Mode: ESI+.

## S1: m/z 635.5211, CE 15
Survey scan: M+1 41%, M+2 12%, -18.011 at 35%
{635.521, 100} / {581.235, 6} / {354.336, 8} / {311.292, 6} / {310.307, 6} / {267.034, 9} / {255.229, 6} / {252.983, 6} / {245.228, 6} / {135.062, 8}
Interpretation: Best ion formula, uncertain: C39H71O6+. A better scan would help confirm this. RT 14.9 min.

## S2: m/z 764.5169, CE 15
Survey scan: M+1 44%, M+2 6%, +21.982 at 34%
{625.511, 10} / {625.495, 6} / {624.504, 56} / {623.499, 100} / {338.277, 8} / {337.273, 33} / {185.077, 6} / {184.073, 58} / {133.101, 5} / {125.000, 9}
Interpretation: Ion formula C43H75NO8P+; adduct and structure open. Likely class: Glycerophospholipids. Confidence 1.00. RT 14.9 min.
Peaks: 125.000: C2H6O4P+; 133.101: C10H13+; 184.073: C5H15NO4P+; 337.273: C21H37O3+; 625.495: C37H70O5P+ (loss of C6H5NO3)

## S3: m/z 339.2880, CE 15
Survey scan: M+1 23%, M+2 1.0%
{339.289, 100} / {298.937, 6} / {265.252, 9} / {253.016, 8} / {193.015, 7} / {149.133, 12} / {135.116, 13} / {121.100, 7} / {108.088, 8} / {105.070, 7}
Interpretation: Best ion formula, uncertain: C21H39O3+. RT 15.0 min.

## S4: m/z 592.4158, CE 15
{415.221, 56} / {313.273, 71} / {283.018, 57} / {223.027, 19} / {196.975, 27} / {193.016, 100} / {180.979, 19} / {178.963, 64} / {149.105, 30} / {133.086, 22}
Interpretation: Unassigned. The spectrum may be mixed. RT 15.2 min.

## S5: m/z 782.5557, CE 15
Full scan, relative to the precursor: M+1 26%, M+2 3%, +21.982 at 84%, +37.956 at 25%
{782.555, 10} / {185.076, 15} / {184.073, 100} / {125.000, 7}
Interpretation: Likely the lipid PC 36:5 (C44H78NO8P, [M+H]+). What was isolated is the M+2 isotope of that ion. Confidence 0.84. RT 15.4 min.

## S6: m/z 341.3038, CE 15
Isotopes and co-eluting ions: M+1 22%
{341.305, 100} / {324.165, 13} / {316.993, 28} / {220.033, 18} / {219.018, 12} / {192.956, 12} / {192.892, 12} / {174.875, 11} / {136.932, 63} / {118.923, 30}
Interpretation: Best ion formula, uncertain: C21H41O3+. A better scan would help confirm this. Some main peaks are unassigned, so the spectrum may be mixed. RT 15.8 min.

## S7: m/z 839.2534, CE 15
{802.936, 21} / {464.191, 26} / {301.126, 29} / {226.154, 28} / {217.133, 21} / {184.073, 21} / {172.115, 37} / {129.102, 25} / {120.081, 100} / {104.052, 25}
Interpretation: Low-mass fragments fit 120.081 C8H10N+. Possible markers: 120.081 (phenylalanine immonium). The spectrum may be mixed. RT 15.8 min.

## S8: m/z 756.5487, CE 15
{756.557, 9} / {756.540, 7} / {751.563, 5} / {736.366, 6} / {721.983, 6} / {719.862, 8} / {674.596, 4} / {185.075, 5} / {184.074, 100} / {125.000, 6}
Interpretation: Likely the lipid PC 34:3 (C42H78NO8P, [M+H]+). Confidence 0.81. The spectrum may be mixed. RT 15.9 min.
Peaks: 125.000: C2H6O4P+; 184.074: C5H15NO4P+; 756.557: C42H79NO8P+ precursor

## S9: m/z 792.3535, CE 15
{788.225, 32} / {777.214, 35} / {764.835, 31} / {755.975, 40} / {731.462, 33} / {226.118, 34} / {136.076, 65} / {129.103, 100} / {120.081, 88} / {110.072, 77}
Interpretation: Low-mass fragments fit 129.103 C6H13N2O+, 120.081 C8H10N+. Possible markers: 120.081 (phenylalanine immonium). The spectrum may be mixed. RT 16.0 min.

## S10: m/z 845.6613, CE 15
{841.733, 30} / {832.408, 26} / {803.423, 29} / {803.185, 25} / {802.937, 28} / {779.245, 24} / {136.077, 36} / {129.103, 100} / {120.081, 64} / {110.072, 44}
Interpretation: Low-mass fragments fit 136.077 C8H10NO+, 129.103 C6H13N2O+, 120.081 C8H10N+. Possible markers: 136.077 (tyrosine immonium), 120.081 (phenylalanine immonium). The spectrum may be mixed. RT 16.0 min.

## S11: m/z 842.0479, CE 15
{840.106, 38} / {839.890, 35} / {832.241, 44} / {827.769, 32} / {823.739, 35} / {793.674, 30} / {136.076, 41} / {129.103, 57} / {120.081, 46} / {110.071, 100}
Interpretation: Low-mass fragments fit 136.076 C8H10NO+, 129.103 C6H13N2O+, 120.081 C8H10N+. Possible markers: 136.076 (tyrosine immonium), 120.081 (phenylalanine immonium). The spectrum may be mixed. RT 16.0 min.

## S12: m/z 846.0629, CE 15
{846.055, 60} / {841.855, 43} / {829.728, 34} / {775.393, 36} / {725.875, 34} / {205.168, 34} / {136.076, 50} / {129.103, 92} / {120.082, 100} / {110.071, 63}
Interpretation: Low-mass fragments fit 136.076 C8H10NO+, 129.103 C6H13N2O+, 120.082 C8H10N+. Possible markers: 136.076 (tyrosine immonium), 120.082 (phenylalanine immonium). The spectrum may be mixed. RT 16.1 min.

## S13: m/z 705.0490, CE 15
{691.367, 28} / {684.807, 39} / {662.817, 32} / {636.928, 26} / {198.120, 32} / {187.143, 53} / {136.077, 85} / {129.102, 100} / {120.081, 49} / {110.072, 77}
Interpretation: Low-mass fragments fit 120.081 C8H10N+. Possible markers: 120.081 (phenylalanine immonium). The spectrum may be mixed. RT 16.1 min.

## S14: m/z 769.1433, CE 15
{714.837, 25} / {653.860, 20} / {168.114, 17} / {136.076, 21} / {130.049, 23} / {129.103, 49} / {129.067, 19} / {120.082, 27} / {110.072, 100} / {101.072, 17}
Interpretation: Low-mass fragments fit 136.076 C8H10NO+, 130.049 C5H8NO3+, 101.072 C4H9N2O+. Possible markers: 136.076 (tyrosine immonium). The spectrum may be mixed. RT 16.1 min.

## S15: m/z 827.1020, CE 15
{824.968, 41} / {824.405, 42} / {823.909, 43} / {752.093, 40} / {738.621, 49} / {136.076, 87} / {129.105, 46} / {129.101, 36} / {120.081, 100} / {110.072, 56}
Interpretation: Low-mass fragments fit 136.076 C8H10NO+, 120.081 C8H10N+. Possible markers: 136.076 (tyrosine immonium), 120.081 (phenylalanine immonium). The spectrum may be mixed. RT 16.1 min.

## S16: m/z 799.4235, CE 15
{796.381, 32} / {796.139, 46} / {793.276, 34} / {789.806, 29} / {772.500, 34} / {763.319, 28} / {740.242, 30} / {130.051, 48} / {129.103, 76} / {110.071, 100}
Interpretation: Low-mass fragments fit 129.103 C6H13N2O+, 110.071 C5H8N3+. Possible markers: 110.071 (histidine immonium). The spectrum may be mixed. RT 16.2 min.

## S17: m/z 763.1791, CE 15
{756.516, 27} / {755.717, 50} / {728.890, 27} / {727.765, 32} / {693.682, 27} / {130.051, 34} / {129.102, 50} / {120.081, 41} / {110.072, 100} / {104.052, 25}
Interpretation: Low-mass fragments fit 130.051 C5H8NO3+, 129.102 C6H13N2O+, 120.081 C8H10N+. Possible markers: 120.081 (phenylalanine immonium). The spectrum may be mixed. RT 16.2 min.

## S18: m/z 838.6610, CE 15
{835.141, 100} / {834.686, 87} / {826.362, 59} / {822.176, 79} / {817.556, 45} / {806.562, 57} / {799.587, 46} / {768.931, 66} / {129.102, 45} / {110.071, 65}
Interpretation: Low-mass fragments fit 110.071 C5H8N3+. Possible markers: 110.071 (histidine immonium). The spectrum may be mixed. RT 16.2 min.

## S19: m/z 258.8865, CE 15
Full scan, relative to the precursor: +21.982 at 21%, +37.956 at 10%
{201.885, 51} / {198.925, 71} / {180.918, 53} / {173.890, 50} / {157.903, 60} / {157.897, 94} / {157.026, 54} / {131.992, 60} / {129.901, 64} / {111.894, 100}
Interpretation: No confident match or formula. RT 16.4 min.

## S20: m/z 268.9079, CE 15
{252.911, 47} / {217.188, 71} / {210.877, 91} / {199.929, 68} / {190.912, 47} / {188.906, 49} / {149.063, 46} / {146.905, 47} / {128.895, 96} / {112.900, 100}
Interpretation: No annotation. The spectrum may be mixed. RT 16.6 min.

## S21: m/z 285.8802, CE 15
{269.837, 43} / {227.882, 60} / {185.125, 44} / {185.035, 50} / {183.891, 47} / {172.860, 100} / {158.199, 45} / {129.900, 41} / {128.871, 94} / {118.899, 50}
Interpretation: Unassigned. The spectrum may be mixed. RT 16.6 min.

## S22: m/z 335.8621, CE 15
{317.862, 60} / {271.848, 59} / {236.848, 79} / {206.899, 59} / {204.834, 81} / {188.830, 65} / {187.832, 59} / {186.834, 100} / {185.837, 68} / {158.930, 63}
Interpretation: Precursor loses CH2O2 + H2O to 271.848. The spectrum may be mixed. RT 17.3 min.

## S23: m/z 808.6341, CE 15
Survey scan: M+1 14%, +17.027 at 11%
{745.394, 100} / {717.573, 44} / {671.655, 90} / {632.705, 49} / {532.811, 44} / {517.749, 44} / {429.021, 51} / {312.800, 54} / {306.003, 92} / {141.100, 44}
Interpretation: Precursor loses C3H9NO2 to 717.573. RT 17.5 min.

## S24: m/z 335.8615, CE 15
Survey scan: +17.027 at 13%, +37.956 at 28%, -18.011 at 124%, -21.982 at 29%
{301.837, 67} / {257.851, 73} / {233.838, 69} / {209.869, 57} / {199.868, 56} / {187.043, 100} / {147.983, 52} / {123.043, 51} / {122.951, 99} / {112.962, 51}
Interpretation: Not annotated. RT 18.3 min.

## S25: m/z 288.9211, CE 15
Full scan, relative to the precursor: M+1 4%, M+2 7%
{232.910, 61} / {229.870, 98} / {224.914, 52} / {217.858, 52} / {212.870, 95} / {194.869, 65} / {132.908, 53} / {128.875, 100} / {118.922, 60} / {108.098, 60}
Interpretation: Unknown. RT 19.0 min.

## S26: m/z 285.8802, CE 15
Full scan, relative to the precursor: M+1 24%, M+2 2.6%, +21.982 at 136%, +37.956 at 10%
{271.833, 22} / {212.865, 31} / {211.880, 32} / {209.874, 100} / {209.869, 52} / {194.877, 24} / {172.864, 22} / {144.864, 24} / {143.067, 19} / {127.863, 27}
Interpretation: Precursor loses C2H2O3 to 211.880. RT 20.0 min.

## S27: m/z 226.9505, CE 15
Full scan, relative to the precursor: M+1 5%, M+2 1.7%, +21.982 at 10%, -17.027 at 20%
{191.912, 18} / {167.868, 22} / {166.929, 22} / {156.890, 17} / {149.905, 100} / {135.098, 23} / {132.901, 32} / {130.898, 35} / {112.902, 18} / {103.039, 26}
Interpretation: Precursor loses C2H4O2 to 166.929. RT 20.5 min.

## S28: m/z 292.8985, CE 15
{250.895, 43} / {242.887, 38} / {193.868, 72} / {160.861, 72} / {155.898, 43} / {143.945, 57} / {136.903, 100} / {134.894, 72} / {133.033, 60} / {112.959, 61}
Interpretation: Not annotated. The spectrum may be mixed. RT 20.6 min.

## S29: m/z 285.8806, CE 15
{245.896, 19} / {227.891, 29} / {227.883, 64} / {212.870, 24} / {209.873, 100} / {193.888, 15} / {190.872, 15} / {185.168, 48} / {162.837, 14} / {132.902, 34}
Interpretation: Unknown. The spectrum may be mixed. RT 21.1 min.

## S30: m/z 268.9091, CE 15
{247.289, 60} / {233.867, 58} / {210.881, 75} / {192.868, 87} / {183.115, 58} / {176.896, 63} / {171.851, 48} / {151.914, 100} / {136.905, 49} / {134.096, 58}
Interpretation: Not annotated. The spectrum may be mixed. RT 21.2 min.

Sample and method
Instrument: Waters SYNAPT G2-S
